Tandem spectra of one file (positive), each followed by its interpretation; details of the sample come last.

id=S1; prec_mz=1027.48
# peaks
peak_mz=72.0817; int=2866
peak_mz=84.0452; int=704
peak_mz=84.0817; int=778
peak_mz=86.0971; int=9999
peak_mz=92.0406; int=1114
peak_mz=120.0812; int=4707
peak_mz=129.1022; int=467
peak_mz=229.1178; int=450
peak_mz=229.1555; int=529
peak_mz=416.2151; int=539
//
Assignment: Small ions: 86.0971 C5H12N+, 84.0817 C5H10N+, 84.0452 C4H6NO+, 72.0817 C4H10N+. Possible markers: 86.0971 (leucine or isoleucine immonium). tR 9.6 min.

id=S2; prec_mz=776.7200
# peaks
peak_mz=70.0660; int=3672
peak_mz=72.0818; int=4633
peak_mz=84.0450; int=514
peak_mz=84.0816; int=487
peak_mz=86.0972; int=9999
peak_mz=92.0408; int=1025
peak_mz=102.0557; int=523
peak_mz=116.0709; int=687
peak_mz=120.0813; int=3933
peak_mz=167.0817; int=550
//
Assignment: Small ions: 116.0709 C5H10NO2+, 102.0557 C4H8NO2+, 86.0972 C5H12N+, 84.0450 C4H6NO+, 70.0660 C4H8N+. Possible markers: 86.0972 (leucine or isoleucine immonium), 70.0660 (proline immonium). tR 9.6 min.

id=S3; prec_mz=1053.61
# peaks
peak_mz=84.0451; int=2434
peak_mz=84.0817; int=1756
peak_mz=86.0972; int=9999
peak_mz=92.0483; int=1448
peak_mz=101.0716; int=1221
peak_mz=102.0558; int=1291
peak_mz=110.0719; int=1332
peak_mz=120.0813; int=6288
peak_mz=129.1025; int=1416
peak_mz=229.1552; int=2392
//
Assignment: Small ions: 129.1025 C6H13N2O+, 102.0558 C4H8NO2+, 101.0716 C4H9N2O+, 86.0972 C5H12N+, 84.0817 C5H10N+, 84.0451 C4H6NO+. Possible markers: 86.0972 (leucine or isoleucine immonium), 84.0817 (lysine or pipecolate immonium), 84.0451 (glutamate or glutamine fragment). tR 9.6 min.

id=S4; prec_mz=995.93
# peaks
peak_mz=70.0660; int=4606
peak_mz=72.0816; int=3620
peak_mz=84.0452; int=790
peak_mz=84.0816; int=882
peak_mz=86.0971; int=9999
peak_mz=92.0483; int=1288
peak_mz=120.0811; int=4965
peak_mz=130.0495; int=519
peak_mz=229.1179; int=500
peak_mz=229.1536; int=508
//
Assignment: Small ions: 130.0495 C5H8NO3+, 86.0971 C5H12N+, 84.0816 C5H10N+, 84.0452 C4H6NO+, 72.0816 C4H10N+, 70.0660 C4H8N+. Possible markers: 86.0971 (leucine or isoleucine immonium), 70.0660 (proline immonium). tR 9.6 min.

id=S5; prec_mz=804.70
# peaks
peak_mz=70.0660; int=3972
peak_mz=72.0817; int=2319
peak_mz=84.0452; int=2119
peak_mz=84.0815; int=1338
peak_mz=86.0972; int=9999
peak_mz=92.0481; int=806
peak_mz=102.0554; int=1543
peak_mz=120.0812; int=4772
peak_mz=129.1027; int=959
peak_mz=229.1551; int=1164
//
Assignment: Small ions: 129.1027 C6H13N2O+, 102.0554 C4H8NO2+, 86.0972 C5H12N+, 84.0815 C5H10N+, 84.0452 C4H6NO+, 72.0817 C4H10N+, 70.0660 C4H8N+. Possible markers: 86.0972 (leucine or isoleucine immonium), 84.0452 (glutamate or glutamine fragment), 70.0660 (proline immonium). tR 9.7 min.

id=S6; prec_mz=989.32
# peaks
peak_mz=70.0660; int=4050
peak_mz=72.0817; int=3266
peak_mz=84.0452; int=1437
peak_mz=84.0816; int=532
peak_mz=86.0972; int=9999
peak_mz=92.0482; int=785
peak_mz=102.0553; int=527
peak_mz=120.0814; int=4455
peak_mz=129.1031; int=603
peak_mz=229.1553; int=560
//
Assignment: Small ions: 129.1031 C6H13N2O+, 102.0553 C4H8NO2+, 86.0972 C5H12N+, 84.0816 C5H10N+, 84.0452 C4H6NO+, 72.0817 C4H10N+, 70.0660 C4H8N+. Possible markers: 86.0972 (leucine or isoleucine immonium), 70.0660 (proline immonium). tR 9.7 min.

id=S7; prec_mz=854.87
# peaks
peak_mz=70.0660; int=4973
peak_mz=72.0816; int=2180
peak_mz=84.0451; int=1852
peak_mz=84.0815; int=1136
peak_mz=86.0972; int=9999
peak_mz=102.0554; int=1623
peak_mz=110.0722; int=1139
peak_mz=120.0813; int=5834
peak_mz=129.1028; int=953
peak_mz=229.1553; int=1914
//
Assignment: Small ions: 129.1028 C6H13N2O+, 102.0554 C4H8NO2+, 86.0972 C5H12N+, 84.0815 C5H10N+, 84.0451 C4H6NO+, 72.0816 C4H10N+, 70.0660 C4H8N+. Possible markers: 86.0972 (leucine or isoleucine immonium), 84.0451 (glutamate or glutamine fragment), 70.0660 (proline immonium). tR 9.7 min.

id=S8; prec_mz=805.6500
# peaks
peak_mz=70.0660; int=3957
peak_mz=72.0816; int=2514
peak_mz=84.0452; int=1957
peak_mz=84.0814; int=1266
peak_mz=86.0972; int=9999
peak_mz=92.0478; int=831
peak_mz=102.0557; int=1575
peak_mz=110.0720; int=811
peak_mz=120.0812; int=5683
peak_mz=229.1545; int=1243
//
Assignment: Small ions: 102.0557 C4H8NO2+, 86.0972 C5H12N+, 84.0814 C5H10N+, 84.0452 C4H6NO+, 72.0816 C4H10N+, 70.0660 C4H8N+. Possible markers: 86.0972 (leucine or isoleucine immonium), 84.0452 (glutamate or glutamine fragment), 70.0660 (proline immonium). tR 9.7 min.

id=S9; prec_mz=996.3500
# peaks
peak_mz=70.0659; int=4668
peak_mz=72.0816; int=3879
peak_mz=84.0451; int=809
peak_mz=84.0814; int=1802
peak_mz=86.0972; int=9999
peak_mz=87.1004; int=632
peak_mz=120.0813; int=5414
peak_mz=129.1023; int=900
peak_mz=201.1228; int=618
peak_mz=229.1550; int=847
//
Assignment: Small ions: 86.0972 C5H12N+, 84.0814 C5H10N+, 84.0451 C4H6NO+, 72.0816 C4H10N+, 70.0659 C4H8N+. Possible markers: 86.0972 (leucine or isoleucine immonium), 84.0814 (lysine or pipecolate immonium), 70.0659 (proline immonium). tR 9.7 min.

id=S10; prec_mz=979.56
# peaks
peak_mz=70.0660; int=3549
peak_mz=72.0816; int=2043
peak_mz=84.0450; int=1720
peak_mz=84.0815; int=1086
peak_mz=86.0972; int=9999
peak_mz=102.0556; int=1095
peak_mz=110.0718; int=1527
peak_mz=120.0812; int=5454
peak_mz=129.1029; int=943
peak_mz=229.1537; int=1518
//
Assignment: Small ions: 129.1029 C6H13N2O+, 110.0718 C5H8N3+, 102.0556 C4H8NO2+, 86.0972 C5H12N+, 84.0815 C5H10N+, 84.0450 C4H6NO+, 72.0816 C4H10N+, 70.0660 C4H8N+. Possible markers: 110.0718 (histidine immonium), 86.0972 (leucine or isoleucine immonium), 84.0450 (glutamate or glutamine fragment). tR 9.7 min.

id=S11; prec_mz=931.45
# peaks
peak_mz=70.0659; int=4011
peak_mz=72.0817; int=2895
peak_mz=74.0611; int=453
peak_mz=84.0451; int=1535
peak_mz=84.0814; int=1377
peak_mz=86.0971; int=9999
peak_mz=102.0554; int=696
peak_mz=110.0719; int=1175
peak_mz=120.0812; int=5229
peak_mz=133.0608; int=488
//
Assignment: Small ions: 102.0554 C4H8NO2+, 86.0971 C5H12N+, 84.0814 C5H10N+, 84.0451 C4H6NO+, 72.0817 C4H10N+, 70.0659 C4H8N+. Possible markers: 86.0971 (leucine or isoleucine immonium), 84.0451 (glutamate or glutamine fragment), 70.0659 (proline immonium). tR 9.7 min.

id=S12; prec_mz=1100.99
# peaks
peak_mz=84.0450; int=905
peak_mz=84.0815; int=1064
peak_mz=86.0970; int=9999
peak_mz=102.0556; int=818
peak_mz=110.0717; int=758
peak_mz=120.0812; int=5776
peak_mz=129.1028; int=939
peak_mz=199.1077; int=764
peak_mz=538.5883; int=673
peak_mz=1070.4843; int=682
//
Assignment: Small ions: 129.1028 C6H13N2O+, 110.0717 C5H8N3+, 102.0556 C4H8NO2+, 86.0970 C5H12N+, 84.0815 C5H10N+, 84.0450 C4H6NO+. Possible markers: 86.0970 (leucine or isoleucine immonium). tR 9.7 min.

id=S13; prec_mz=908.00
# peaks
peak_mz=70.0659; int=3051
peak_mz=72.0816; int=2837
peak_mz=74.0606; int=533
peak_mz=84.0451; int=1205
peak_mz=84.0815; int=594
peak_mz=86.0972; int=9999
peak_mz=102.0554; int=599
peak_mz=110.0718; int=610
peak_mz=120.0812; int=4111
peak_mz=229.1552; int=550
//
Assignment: Small ions: 102.0554 C4H8NO2+, 86.0972 C5H12N+, 84.0815 C5H10N+, 84.0451 C4H6NO+, 74.0606 C3H8NO+, 72.0816 C4H10N+, 70.0659 C4H8N+. Possible markers: 86.0972 (leucine or isoleucine immonium), 70.0659 (proline immonium). tR 9.7 min.

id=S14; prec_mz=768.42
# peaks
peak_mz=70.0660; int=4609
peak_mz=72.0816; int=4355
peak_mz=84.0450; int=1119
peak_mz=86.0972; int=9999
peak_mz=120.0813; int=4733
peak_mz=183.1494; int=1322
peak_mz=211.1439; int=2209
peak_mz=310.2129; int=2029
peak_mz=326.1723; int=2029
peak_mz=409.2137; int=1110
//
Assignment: Small ions: 86.0972 C5H12N+, 84.0450 C4H6NO+, 72.0816 C4H10N+, 70.0660 C4H8N+. Possible markers: 86.0972 (leucine or isoleucine immonium), 70.0660 (proline immonium). tR 9.7 min.

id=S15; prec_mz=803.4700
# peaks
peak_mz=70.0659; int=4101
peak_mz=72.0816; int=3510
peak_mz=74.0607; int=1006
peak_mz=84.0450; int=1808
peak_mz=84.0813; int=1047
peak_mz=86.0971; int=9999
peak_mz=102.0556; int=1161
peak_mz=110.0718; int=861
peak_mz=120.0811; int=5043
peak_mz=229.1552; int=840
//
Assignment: Small ions: 102.0556 C4H8NO2+, 86.0971 C5H12N+, 84.0813 C5H10N+, 84.0450 C4H6NO+, 74.0607 C3H8NO+, 72.0816 C4H10N+, 70.0659 C4H8N+. Possible markers: 86.0971 (leucine or isoleucine immonium), 84.0450 (glutamate or glutamine fragment), 70.0659 (proline immonium). tR 9.7 min.

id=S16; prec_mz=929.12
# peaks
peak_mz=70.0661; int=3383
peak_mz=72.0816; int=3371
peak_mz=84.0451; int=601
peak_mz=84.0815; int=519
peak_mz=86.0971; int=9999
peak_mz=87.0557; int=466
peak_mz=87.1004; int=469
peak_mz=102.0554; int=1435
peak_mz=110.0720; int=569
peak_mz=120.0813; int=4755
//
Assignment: Small ions: 102.0554 C4H8NO2+, 86.0971 C5H12N+, 84.0815 C5H10N+, 84.0451 C4H6NO+, 72.0816 C4H10N+, 70.0661 C4H8N+. Possible markers: 86.0971 (leucine or isoleucine immonium), 70.0661 (proline immonium). tR 9.7 min.

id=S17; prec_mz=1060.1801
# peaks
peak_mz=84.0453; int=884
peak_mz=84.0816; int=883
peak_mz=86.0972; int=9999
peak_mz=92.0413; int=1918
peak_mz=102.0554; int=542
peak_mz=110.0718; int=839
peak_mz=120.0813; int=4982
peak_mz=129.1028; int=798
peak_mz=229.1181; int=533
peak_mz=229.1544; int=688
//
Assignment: Small ions: 129.1028 C6H13N2O+, 102.0554 C4H8NO2+, 86.0972 C5H12N+, 84.0816 C5H10N+, 84.0453 C4H6NO+. Possible markers: 86.0972 (leucine or isoleucine immonium). tR 9.7 min.

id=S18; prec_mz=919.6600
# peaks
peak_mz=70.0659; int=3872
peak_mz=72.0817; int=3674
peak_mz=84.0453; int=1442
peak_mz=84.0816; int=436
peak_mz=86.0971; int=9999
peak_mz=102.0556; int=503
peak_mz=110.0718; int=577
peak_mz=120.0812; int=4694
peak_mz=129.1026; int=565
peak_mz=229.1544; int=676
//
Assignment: Small ions: 129.1026 C6H13N2O+, 102.0556 C4H8NO2+, 86.0971 C5H12N+, 84.0453 C4H6NO+, 72.0817 C4H10N+, 70.0659 C4H8N+. Possible markers: 86.0971 (leucine or isoleucine immonium), 70.0659 (proline immonium). tR 9.7 min.

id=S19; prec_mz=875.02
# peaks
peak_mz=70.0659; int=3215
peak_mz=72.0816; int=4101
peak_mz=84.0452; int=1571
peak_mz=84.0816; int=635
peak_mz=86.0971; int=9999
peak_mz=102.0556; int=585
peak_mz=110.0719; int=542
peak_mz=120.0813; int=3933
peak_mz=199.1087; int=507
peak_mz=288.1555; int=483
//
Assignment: Small ions: 102.0556 C4H8NO2+, 86.0971 C5H12N+, 84.0816 C5H10N+, 84.0452 C4H6NO+, 72.0816 C4H10N+, 70.0659 C4H8N+. Possible markers: 86.0971 (leucine or isoleucine immonium), 84.0452 (glutamate or glutamine fragment), 70.0659 (proline immonium). tR 9.7 min.

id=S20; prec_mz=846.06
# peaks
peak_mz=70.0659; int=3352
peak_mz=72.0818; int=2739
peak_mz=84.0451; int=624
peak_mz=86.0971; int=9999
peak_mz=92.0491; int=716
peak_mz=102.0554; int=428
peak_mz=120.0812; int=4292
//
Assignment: Small ions: 92.0491 C6H6N+, 86.0971 C5H12N+, 84.0451 C4H6NO+, 70.0659 C4H8N+. Possible markers: 70.0659 (proline immonium). tR 9.7 min.

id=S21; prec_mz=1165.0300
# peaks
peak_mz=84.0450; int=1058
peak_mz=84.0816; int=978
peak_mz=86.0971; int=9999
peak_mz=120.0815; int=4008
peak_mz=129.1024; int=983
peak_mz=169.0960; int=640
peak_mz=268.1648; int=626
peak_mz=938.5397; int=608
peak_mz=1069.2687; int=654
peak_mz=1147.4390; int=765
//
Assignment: Small ions: 86.0971 C5H12N+, 84.0816 C5H10N+, 84.0450 C4H6NO+. Possible markers: 86.0971 (leucine or isoleucine immonium). tR 9.7 min.

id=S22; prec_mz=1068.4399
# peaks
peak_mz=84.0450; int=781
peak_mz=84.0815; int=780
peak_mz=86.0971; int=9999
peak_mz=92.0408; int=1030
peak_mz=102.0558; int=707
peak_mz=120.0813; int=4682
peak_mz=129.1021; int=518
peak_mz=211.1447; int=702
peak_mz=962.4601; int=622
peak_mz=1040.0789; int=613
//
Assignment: Small ions: 102.0558 C4H8NO2+, 86.0971 C5H12N+, 84.0815 C5H10N+, 84.0450 C4H6NO+. Possible markers: 86.0971 (leucine or isoleucine immonium). tR 9.7 min.

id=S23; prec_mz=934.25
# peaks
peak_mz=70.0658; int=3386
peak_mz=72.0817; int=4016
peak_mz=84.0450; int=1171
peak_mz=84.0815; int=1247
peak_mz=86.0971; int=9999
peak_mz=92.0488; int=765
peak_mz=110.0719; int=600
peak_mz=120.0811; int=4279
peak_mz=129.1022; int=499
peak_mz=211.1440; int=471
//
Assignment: Small ions: 86.0971 C5H12N+, 84.0815 C5H10N+, 84.0450 C4H6NO+, 70.0658 C4H8N+. Possible markers: 86.0971 (leucine or isoleucine immonium), 70.0658 (proline immonium). tR 9.8 min.

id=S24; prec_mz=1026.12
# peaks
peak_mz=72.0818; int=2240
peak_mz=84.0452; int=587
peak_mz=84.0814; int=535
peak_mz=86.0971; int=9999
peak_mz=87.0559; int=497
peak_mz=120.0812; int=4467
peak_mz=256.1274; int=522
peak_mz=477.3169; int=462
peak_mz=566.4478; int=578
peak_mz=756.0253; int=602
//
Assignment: Small ions: 86.0971 C5H12N+, 84.0814 C5H10N+, 84.0452 C4H6NO+. Possible markers: 86.0971 (leucine or isoleucine immonium). tR 9.8 min.

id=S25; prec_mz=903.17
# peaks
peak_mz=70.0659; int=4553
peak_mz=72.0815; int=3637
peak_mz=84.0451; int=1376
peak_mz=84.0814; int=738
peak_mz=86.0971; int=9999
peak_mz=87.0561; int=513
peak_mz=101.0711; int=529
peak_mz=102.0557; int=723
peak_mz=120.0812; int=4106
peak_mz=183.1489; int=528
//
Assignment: Small ions: 102.0557 C4H8NO2+, 101.0711 C4H9N2O+, 87.0561 C3H7N2O+, 86.0971 C5H12N+, 84.0814 C5H10N+, 84.0451 C4H6NO+, 72.0815 C4H10N+, 70.0659 C4H8N+. Possible markers: 86.0971 (leucine or isoleucine immonium), 70.0659 (proline immonium). tR 9.8 min.

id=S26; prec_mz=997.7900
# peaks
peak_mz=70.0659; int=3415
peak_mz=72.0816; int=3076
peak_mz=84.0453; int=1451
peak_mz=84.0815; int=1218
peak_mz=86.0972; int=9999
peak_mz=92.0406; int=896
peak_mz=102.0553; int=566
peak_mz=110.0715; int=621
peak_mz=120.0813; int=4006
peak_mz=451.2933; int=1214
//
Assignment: Small ions: 110.0715 C5H8N3+, 102.0553 C4H8NO2+, 86.0972 C5H12N+, 84.0815 C5H10N+, 84.0453 C4H6NO+, 72.0816 C4H10N+, 70.0659 C4H8N+. Possible markers: 86.0972 (leucine or isoleucine immonium), 70.0659 (proline immonium). tR 9.8 min.

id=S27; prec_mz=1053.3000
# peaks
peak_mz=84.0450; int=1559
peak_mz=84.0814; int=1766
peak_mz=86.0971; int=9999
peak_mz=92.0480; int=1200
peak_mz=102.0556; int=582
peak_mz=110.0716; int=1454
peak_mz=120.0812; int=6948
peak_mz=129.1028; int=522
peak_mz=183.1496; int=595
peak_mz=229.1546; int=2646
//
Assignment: Small ions: 129.1028 C6H13N2O+, 110.0716 C5H8N3+, 102.0556 C4H8NO2+, 86.0971 C5H12N+, 84.0814 C5H10N+, 84.0450 C4H6NO+. Possible markers: 86.0971 (leucine or isoleucine immonium), 84.0814 (lysine or pipecolate immonium), 84.0450 (glutamate or glutamine fragment). tR 9.8 min.

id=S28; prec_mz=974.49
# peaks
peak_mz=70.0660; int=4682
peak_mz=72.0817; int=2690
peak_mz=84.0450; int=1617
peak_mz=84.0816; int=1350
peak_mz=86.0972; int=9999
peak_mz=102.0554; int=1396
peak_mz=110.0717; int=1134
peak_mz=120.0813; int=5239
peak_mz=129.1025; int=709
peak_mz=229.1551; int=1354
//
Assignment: Small ions: 129.1025 C6H13N2O+, 110.0717 C5H8N3+, 102.0554 C4H8NO2+, 86.0972 C5H12N+, 84.0816 C5H10N+, 84.0450 C4H6NO+, 72.0817 C4H10N+, 70.0660 C4H8N+. Possible markers: 86.0972 (leucine or isoleucine immonium), 84.0450 (glutamate or glutamine fragment), 70.0660 (proline immonium). tR 9.8 min.

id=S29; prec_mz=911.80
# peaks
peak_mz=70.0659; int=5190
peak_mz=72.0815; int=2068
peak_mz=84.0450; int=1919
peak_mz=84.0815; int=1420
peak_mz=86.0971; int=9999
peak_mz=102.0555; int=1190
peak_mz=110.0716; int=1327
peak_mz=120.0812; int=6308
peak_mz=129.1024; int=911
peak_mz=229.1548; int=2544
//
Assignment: Small ions: 129.1024 C6H13N2O+, 110.0716 C5H8N3+, 102.0555 C4H8NO2+, 86.0971 C5H12N+, 84.0815 C5H10N+, 84.0450 C4H6NO+, 72.0815 C4H10N+, 70.0659 C4H8N+. Possible markers: 86.0971 (leucine or isoleucine immonium), 84.0450 (glutamate or glutamine fragment), 70.0659 (proline immonium). tR 9.8 min.

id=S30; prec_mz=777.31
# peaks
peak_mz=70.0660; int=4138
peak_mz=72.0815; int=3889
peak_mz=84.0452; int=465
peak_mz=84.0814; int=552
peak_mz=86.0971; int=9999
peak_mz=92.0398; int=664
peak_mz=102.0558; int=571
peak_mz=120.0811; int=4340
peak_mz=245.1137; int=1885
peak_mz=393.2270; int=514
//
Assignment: Small ions: 102.0558 C4H8NO2+, 86.0971 C5H12N+, 84.0814 C5H10N+, 72.0815 C4H10N+, 70.0660 C4H8N+. Possible markers: 86.0971 (leucine or isoleucine immonium), 70.0660 (proline immonium). tR 9.8 min.

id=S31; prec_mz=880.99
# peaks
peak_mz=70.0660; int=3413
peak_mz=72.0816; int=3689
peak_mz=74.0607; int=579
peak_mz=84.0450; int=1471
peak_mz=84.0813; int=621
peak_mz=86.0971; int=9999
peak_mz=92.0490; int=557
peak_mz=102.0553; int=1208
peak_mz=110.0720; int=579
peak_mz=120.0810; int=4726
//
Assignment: Small ions: 102.0553 C4H8NO2+, 92.0490 C6H6N+, 86.0971 C5H12N+, 84.0813 C5H10N+, 84.0450 C4H6NO+, 74.0607 C3H8NO+, 72.0816 C4H10N+, 70.0660 C4H8N+. Possible markers: 86.0971 (leucine or isoleucine immonium), 70.0660 (proline immonium). tR 9.8 min.

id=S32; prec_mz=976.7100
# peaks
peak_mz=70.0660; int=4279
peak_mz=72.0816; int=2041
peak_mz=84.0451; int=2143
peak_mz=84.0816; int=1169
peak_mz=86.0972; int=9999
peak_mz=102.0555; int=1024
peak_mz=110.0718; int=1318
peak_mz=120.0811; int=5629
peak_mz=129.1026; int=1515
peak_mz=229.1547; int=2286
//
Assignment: Small ions: 129.1026 C6H13N2O+, 102.0555 C4H8NO2+, 86.0972 C5H12N+, 84.0816 C5H10N+, 84.0451 C4H6NO+, 72.0816 C4H10N+, 70.0660 C4H8N+. Possible markers: 86.0972 (leucine or isoleucine immonium), 84.0451 (glutamate or glutamine fragment), 70.0660 (proline immonium). tR 9.8 min.

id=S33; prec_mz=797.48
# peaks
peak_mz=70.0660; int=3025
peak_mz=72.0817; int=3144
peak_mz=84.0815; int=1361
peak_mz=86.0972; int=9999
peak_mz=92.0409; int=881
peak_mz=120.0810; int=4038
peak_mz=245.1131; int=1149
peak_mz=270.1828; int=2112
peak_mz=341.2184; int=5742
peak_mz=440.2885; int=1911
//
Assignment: Small ions: 86.0972 C5H12N+, 84.0815 C5H10N+, 72.0817 C4H10N+, 70.0660 C4H8N+. Possible markers: 86.0972 (leucine or isoleucine immonium), 70.0660 (proline immonium). tR 9.8 min.

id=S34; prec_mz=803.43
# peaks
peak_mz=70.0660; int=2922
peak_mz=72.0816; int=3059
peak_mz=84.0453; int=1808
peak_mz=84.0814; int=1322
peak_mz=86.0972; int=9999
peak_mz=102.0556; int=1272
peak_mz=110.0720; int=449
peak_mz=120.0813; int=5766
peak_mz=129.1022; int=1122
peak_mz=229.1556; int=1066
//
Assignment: Small ions: 102.0556 C4H8NO2+, 86.0972 C5H12N+, 84.0814 C5H10N+, 84.0453 C4H6NO+, 72.0816 C4H10N+, 70.0660 C4H8N+. Possible markers: 86.0972 (leucine or isoleucine immonium), 84.0453 (glutamate or glutamine fragment), 70.0660 (proline immonium). tR 9.8 min.

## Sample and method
Source: Nostoc punctiforme
Acquired on: Q Exactive
Preparation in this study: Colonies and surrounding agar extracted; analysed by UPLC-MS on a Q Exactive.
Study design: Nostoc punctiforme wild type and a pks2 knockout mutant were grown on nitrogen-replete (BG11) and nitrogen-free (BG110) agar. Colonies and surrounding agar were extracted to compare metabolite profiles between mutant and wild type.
Genotype: wild type
Strain: ATCC 29133 (PCC 73102)
Title: Nostoc punctiforme ATCC 29133
